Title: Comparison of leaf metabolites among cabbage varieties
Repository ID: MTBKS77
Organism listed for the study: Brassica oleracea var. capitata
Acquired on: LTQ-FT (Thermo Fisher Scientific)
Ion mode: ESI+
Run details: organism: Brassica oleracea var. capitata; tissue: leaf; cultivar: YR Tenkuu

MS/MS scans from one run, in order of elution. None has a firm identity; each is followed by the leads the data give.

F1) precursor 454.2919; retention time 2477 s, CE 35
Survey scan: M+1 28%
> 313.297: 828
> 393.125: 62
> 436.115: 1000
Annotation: Ion formula probably C21H45NO7P+. A better scan would help confirm this. Much of the strong signal is not assigned to this ion.

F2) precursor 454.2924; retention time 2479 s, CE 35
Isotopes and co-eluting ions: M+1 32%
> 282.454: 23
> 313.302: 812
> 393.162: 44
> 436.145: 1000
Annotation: Ion formula probably C21H45NO7P+. A better scan would help confirm this. Much of the strong signal is not assigned to this ion.

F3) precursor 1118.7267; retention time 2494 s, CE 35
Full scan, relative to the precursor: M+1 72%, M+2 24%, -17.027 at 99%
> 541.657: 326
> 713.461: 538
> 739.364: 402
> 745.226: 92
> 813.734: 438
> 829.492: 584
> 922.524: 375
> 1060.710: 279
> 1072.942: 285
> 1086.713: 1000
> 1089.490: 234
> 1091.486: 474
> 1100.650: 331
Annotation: Ion formula probably C60H96N9O11+. Another ion of the same compound would help confirm this.

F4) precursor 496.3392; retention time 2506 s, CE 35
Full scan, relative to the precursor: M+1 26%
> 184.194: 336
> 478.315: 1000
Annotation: Ion formula probably C24H51NO7P+. A better scan would help confirm this. Much of the strong signal is not assigned to this ion.

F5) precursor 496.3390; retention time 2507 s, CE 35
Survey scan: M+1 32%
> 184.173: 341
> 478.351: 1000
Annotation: Ion formula probably C24H51NO7P+. A better scan would help confirm this. Much of the strong signal is not assigned to this ion.

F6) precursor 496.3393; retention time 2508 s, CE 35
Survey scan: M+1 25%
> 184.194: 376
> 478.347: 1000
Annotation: Ion formula probably C24H51NO7P+. A better scan would help confirm this. Much of the strong signal is not assigned to this ion.

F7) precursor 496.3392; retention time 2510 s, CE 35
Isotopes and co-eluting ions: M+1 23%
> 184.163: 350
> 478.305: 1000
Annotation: Ion formula probably C24H51NO7P+. A better scan would help confirm this.

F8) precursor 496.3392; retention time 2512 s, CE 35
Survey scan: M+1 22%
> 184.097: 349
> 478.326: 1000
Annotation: Ion formula probably C24H51NO7P+. A better scan would help confirm this.
Peaks:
  184.097: C9H14NO3+
  478.326: C24H49NO6P+

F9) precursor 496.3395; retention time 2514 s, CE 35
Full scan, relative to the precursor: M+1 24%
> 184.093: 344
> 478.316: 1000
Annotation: Ion formula probably C24H51NO7P+. A better scan would help confirm this. Much of the strong signal is not assigned to this ion.

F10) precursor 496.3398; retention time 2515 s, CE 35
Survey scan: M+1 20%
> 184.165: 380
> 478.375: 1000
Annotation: Ion formula probably C24H51NO7P+. A better scan would help confirm this. Much of the strong signal is not assigned to this ion.

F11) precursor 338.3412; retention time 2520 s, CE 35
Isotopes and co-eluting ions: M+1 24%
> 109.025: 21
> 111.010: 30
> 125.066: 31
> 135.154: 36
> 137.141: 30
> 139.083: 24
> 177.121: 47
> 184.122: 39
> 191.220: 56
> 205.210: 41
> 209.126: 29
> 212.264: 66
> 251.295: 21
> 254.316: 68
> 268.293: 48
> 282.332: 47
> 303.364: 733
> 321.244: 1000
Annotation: Ion formula probably C22H44NO+. A better scan would help confirm this. Much of the strong signal is not assigned to this ion.

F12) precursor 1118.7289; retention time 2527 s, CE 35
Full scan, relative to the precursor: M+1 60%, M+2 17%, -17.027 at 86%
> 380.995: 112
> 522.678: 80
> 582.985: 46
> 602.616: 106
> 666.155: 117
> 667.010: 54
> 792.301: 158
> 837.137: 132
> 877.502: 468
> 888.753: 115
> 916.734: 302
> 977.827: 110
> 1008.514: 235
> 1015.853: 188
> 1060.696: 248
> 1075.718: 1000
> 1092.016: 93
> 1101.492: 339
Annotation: Ion formula probably C60H96N9O11+. Another ion of the same compound would help confirm this.

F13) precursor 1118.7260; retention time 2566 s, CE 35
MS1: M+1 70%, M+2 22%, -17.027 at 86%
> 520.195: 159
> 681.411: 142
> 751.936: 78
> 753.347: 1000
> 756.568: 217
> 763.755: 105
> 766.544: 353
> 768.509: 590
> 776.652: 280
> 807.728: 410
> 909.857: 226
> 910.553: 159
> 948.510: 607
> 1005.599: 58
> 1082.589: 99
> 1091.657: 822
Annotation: Ion formula probably C60H96N9O11+. Another ion of the same compound would help confirm this.
Peaks:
  753.347: C37H49N6O11+
  948.510: C48H70N9O11+
  1005.599: C53H81N8O11+

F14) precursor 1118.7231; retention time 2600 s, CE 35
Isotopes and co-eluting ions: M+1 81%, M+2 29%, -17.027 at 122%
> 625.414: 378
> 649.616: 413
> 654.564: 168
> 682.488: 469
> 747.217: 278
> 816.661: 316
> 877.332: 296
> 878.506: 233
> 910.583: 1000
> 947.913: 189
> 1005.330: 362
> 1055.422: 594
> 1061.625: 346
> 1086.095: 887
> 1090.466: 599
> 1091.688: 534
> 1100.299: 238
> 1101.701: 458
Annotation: [M+NH4]+ of C60H92N8O11; a weak lead is Aureobasidin A, CCC(C)C1NC(=O)C2CCCN2C(=O)C(Cc2ccccc2)N(C)C(=O)C(Cc2ccccc2)NC(=O)C(C(C)C)N(C)C(=O)C(C(C)CC)OC(=O)C(C(C)(C)O)N(C)C(=O)C(CC(C)C)NC(=O)C(C(C)C)N(C)C1=O or something close to it. Another ion of the same compound would help confirm this.
Peaks:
  1101.701: C60H93N8O11+

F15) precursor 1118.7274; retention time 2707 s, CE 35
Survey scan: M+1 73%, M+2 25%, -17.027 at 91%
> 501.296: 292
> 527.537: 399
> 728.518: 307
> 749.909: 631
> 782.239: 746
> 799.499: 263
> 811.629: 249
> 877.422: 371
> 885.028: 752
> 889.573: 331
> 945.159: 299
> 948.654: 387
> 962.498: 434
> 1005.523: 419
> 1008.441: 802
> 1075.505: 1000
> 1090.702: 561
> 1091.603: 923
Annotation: Ion formula probably C60H96N9O11+. Another ion of the same compound would help confirm this. Much of the strong signal is not assigned to this ion.

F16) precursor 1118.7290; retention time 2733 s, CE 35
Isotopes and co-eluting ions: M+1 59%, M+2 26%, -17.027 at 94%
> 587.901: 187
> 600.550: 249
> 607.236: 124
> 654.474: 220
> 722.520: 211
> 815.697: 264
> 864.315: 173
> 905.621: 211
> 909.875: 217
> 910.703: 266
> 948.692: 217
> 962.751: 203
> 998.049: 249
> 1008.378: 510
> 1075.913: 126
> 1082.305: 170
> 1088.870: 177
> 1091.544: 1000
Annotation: Ion formula probably C60H96N9O11+. Another ion of the same compound would help confirm this. Much of the strong signal is not assigned to this ion.

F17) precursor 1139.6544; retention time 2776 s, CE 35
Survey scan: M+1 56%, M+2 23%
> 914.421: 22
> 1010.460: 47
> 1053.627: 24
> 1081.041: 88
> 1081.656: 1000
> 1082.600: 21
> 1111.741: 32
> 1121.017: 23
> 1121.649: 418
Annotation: [M+K]+ of C60H92N8O11; a weak lead is Aureobasidin A, CCC(C)C1NC(=O)C2CCCN2C(=O)C(Cc2ccccc2)N(C)C(=O)C(Cc2ccccc2)NC(=O)C(C(C)C)N(C)C(=O)C(C(C)CC)OC(=O)C(C(C)(C)O)N(C)C(=O)C(CC(C)C)NC(=O)C(C(C)C)N(C)C1=O or something close to it. Another ion of the same compound would help confirm this.
Peaks:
  1121.649: C60H90KN8O10+

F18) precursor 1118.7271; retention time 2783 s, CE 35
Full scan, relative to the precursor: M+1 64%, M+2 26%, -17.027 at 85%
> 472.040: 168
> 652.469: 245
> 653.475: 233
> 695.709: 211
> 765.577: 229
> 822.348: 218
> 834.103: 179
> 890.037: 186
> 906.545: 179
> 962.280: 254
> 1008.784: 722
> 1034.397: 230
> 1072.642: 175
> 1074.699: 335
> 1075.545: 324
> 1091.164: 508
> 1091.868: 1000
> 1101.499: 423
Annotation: Ion formula probably C60H96N9O11+. Another ion of the same compound would help confirm this. Much of the strong signal is not assigned to this ion.

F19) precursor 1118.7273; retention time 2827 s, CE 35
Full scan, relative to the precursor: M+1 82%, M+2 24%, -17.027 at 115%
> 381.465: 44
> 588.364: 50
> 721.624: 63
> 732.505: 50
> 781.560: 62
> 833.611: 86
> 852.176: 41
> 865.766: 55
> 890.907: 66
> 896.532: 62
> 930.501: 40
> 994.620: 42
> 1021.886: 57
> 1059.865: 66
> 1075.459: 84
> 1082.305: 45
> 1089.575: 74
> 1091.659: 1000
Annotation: The ion is C60H96N9O11+. Another ion of the same compound would help confirm this. Much of the strong signal is not assigned to this ion.

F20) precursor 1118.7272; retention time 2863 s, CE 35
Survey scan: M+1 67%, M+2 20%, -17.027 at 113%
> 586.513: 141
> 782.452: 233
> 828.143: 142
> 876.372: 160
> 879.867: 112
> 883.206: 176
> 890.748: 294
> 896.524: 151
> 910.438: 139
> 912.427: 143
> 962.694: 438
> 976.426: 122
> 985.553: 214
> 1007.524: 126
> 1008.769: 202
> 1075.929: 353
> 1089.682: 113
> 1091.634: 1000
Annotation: Ion formula probably C60H96N9O11+. Another ion of the same compound would help confirm this. Much of the strong signal is not assigned to this ion.

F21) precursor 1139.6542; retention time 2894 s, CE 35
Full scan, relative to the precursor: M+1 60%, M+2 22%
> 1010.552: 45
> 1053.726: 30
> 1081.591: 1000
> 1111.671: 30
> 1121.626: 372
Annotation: [M+K]+ of C60H92N8O11; probably Aureobasidin A, CCC(C)C1NC(=O)C2CCCN2C(=O)C(Cc2ccccc2)N(C)C(=O)C(Cc2ccccc2)NC(=O)C(C(C)C)N(C)C(=O)C(C(C)CC)OC(=O)C(C(C)(C)O)N(C)C(=O)C(CC(C)C)NC(=O)C(C(C)C)N(C)C1=O or a near isomer. Another ion of the same compound would help confirm this.
Peaks:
  1081.591: C58H86KN6O11+

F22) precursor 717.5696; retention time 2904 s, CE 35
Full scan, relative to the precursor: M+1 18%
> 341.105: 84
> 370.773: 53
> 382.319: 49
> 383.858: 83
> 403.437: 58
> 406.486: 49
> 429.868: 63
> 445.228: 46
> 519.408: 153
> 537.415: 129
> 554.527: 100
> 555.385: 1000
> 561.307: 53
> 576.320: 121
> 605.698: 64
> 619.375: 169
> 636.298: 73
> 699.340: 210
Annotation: Ion formula probably C40H78NO9+. What was isolated is the M+1 isotope of that ion.

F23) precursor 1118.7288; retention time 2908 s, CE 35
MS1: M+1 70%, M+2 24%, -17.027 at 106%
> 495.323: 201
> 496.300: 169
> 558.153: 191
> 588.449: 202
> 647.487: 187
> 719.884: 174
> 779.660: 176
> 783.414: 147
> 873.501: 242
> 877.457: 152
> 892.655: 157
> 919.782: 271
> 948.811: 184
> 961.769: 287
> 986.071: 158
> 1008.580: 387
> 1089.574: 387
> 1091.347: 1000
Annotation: Ion formula probably C60H96N9O11+. Another ion of the same compound would help confirm this. Much of the strong signal is not assigned to this ion.

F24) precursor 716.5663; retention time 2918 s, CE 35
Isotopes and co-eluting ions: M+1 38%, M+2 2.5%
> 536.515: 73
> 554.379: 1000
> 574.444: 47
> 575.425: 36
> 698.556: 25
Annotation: Ion formula probably C40H78NO9+. A better scan would help confirm this. Much of the strong signal is not assigned to this ion.

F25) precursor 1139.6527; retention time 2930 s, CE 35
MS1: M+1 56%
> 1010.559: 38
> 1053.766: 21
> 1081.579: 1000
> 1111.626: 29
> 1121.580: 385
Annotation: [M+K]+ of C60H92N8O11; a weak lead is Aureobasidin A, CCC(C)C1NC(=O)C2CCCN2C(=O)C(Cc2ccccc2)N(C)C(=O)C(Cc2ccccc2)NC(=O)C(C(C)C)N(C)C(=O)C(C(C)CC)OC(=O)C(C(C)(C)O)N(C)C(=O)C(CC(C)C)NC(=O)C(C(C)C)N(C)C1=O or something close to it. Another ion of the same compound would help confirm this.
Peaks:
  1081.579: C56H82KN8O11+
